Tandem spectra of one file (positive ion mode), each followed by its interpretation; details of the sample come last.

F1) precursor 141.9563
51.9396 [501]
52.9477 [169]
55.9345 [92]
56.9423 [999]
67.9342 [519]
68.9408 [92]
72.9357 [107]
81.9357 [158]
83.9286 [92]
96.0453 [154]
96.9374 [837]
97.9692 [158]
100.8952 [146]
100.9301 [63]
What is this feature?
Reads as inorganic or metal-containing ion. (p = 0.80). RT = 14.9 min

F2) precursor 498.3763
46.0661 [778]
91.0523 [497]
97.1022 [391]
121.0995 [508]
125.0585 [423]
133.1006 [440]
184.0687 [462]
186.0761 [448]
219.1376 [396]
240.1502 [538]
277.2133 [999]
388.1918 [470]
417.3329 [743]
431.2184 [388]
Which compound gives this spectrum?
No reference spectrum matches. Formula: undetermined. Fragments with one fitting formula: 133.1006 C10H13+, 97.1022 C7H13+, 46.0661 C2H8N+. RT = 11.0 min

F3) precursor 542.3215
86.0963 [160] = C5H12N+
104.1069 [999] = C5H14NO+
105.0691 [43] = C8H9+
146.9824 [125] = C2H5NaO4P+
161.1283 [46]
183.1181 [47]
231.1929 [48]
265.2526 [40] = C18H33O+
314.9798 [41]
337.2700 [64] = C19H38NaO3+
483.2456 [942] = C23H41NaO7P+ (loss of C3H9N)
484.2481 [95]
524.3761 [57]
542.3207 [699] = C26H50NNaO7P+ (precursor)
Which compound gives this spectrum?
Ion C26H50NNaO7P+, likely [M+Na]+ of C26H50NO7P; structure open. Likely class: Glycerophospholipids. (p = 0.95). RT = 11.6 min

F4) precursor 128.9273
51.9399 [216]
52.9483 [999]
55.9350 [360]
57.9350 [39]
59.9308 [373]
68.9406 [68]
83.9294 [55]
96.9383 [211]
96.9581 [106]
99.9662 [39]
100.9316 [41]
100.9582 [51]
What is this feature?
Reads as inorganic or metal-containing ion. (p = 0.80). RT = 13.5 min

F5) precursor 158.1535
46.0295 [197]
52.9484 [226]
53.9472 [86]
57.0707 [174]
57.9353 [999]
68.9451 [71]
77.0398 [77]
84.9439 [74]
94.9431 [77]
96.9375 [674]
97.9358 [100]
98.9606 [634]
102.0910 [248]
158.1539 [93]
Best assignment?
Best ion formula, uncertain: C9H20NO+. This spectrum alone may not be enough to confirm it. Much of the strong signal is not assigned to this ion. RT = 12.5 min

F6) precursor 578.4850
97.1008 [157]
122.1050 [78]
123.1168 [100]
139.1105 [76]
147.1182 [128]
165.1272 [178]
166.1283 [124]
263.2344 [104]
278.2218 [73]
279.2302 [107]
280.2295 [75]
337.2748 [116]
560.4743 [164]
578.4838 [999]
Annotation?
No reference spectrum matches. Formula: undetermined. Neutral losses: H2O to 560.4743. Fragments with one fitting formula: 123.1168 C9H15+, 97.1008 C7H13+. RT = 11.9 min

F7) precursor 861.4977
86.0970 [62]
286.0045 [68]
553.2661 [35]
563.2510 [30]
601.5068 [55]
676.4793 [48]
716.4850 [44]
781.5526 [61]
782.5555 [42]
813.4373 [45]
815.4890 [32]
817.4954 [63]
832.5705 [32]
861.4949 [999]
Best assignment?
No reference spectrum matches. Formula: undetermined. Neutral losses: CH2O2 to 815.4890. Fragments with one fitting formula: 86.0970 C5H12N+. RT = 13.9 min

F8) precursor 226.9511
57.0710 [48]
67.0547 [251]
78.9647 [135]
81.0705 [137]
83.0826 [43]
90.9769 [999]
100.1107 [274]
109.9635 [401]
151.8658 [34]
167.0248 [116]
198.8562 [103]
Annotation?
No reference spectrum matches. Formula: undetermined. RT = 13.3 min

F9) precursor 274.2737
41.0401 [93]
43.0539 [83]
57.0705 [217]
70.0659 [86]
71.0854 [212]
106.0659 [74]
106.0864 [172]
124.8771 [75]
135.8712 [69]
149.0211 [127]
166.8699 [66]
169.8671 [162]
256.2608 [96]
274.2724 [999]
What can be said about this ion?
The ion is C16H36NO2+. RT = 12.6 min

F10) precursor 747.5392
184.0728 [398]
314.0857 [35]
373.1566 [34]
467.2552 [38]
476.0701 [34]
564.9470 [61]
639.4694 [40]
674.5474 [36]
688.4658 [297] = C38H68NNaO6P+ (loss of C3H9N)
697.5196 [96] = C37H75N2NaO6P+ (loss of C4H2)
712.9850 [92]
724.4794 [59]
730.5331 [47] = C41H76N2NaO5P+•
747.5390 [999] = C41H77N2NaO6P+ (precursor)
Identity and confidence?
Best ion formula, uncertain: C41H77N2NaO6P+. Another ion of the same compound would help confirm this. (p = 0.64). RT = 12.9 min

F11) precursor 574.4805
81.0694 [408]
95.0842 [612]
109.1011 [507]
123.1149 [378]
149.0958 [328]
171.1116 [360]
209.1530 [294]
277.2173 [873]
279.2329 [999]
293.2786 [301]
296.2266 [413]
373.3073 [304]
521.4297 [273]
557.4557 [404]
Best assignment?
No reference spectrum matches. Formula: undetermined. Neutral losses: NH3 to 557.4557. Fragments with one fitting formula: 109.1011 C8H13+, 81.0694 C6H9+. RT = 12.6 min

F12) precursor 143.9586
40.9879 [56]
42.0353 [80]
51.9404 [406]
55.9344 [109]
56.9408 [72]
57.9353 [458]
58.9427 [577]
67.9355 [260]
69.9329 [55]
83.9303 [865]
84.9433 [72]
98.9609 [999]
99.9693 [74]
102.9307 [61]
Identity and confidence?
Reads as inorganic or metal-containing ion. (p = 0.80). RT = 12.4 min

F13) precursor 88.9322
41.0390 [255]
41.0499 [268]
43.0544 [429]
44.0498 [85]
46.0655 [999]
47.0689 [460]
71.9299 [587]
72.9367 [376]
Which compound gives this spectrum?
Reads as iron adduct ion (FeHO2+). (p = 0.97). RT = 13.2 min

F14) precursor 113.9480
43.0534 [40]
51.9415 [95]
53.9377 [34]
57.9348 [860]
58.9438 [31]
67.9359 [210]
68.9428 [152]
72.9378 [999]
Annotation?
Reads as inorganic or metal-containing ion. (p = 0.80). RT = 13.1 min

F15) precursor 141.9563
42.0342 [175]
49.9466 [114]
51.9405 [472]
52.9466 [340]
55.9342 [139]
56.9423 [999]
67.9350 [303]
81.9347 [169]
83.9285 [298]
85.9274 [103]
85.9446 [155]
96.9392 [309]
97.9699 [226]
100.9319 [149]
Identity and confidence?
Reads as inorganic or metal-containing ion. (p = 0.80). RT = 14.2 min

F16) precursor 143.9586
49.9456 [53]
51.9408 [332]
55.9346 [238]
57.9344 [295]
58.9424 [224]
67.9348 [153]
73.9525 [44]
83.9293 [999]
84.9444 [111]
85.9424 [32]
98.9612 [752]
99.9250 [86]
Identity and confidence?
Reads as inorganic or metal-containing ion. (p = 0.80). RT = 14.2 min

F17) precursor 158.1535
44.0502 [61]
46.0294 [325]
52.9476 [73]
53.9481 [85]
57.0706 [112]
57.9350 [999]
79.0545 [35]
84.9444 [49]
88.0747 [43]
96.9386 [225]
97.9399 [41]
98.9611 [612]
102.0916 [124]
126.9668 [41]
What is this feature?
Best ion formula, uncertain: C9H20NO+. This spectrum alone may not be enough to confirm it. Much of the strong signal is not assigned to this ion. RT = 10.8 min

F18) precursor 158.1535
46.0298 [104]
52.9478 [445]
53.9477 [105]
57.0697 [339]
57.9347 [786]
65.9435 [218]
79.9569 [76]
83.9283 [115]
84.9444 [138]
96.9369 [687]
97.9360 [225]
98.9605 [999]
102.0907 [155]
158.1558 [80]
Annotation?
Best ion formula, uncertain: C9H20NO+. This spectrum alone may not be enough to confirm it. Much of the strong signal is not assigned to this ion. RT = 15.1 min

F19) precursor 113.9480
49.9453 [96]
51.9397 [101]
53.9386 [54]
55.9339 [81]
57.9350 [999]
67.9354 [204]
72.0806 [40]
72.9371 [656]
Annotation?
Reads as inorganic or metal-containing ion. (p = 0.80). RT = 14.7 min

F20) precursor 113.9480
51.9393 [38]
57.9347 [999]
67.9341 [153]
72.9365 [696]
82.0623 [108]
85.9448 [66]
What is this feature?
Reads as inorganic or metal-containing ion. (p = 0.80). RT = 12.5 min

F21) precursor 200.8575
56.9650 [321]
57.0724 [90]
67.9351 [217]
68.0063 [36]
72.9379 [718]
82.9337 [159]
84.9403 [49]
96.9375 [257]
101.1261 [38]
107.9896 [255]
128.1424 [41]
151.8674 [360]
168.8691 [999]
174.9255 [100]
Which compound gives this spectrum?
Reads as inorganic or metal-containing ion. This scan alone may not settle the call. (p = 0.78). RT = 15.0 min

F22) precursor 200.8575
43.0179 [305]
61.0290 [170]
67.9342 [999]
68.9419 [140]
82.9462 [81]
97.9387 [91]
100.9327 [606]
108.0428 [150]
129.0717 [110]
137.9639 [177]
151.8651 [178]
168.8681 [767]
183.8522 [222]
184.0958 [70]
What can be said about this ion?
Reads as inorganic or metal-containing ion. (p = 0.80). RT = 12.5 min

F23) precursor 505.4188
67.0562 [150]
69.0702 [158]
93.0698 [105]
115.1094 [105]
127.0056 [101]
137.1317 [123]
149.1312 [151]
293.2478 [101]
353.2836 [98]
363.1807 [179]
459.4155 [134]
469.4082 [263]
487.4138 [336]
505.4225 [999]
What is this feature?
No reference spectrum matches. Formula: undetermined. Fragments with one fitting formula: 93.0698 C7H9+, 69.0702 C5H9+. RT = 12.0 min

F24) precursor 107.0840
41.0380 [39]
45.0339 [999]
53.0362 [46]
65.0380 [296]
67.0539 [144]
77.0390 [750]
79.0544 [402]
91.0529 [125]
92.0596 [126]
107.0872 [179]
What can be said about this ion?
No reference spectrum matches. Formula: undetermined. Neutral losses: C3H6 to 65.0380. Fragments with one fitting formula: 79.0544 C6H7+, 77.0390 C6H5+, 67.0539 C5H7+, 65.0380 C5H5+. RT = 10.8 min

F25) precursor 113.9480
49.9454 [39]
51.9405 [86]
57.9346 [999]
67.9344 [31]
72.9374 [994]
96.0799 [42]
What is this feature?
Reads as inorganic or metal-containing ion. (p = 0.80). RT = 13.6 min

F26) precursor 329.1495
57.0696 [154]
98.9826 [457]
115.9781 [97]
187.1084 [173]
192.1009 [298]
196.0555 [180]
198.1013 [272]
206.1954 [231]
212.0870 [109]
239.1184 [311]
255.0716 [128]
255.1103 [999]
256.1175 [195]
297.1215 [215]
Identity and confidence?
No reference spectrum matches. Formula: undetermined. Neutral losses: CH4O to 297.1215. Fragments with one fitting formula: 57.0696 C4H9+. RT = 12.4 min

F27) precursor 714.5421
81.0691 [73] = C6H9+
83.0819 [114]
104.1073 [469] = C5H14NO+
294.2749 [39]
337.2779 [999] = C24H35N+•
378.2776 [180]
496.8846 [233]
Identity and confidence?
Best ion formula, uncertain: C40H77NO7P+. Likely class: Glycerophospholipids. (p = 0.88). RT = 14.2 min

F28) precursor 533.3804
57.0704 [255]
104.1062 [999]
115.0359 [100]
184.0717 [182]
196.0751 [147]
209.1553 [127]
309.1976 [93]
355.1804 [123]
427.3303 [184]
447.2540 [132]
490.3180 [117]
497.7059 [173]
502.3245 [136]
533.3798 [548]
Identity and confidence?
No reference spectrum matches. Formula: undetermined. Fragments with one fitting formula: 104.1062 C5H14NO+, 57.0704 C4H9+. RT = 11.2 min

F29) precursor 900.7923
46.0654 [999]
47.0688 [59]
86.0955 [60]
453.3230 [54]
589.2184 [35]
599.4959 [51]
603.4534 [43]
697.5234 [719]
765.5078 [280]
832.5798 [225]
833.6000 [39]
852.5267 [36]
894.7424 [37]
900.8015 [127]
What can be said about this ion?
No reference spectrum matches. Formula: undetermined. Fragments with one fitting formula: 86.0955 C5H12N+, 46.0654 C2H8N+. RT = 12.9 min

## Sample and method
Organism or sample type: Homo sapiens
Mass spectrometer: 6545 Q-TOF LC/MS
Dose: 5 uL injection
Method: reversed-phase LC
Title: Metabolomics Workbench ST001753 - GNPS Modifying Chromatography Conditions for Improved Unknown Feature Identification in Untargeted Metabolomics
Tags: GNPS
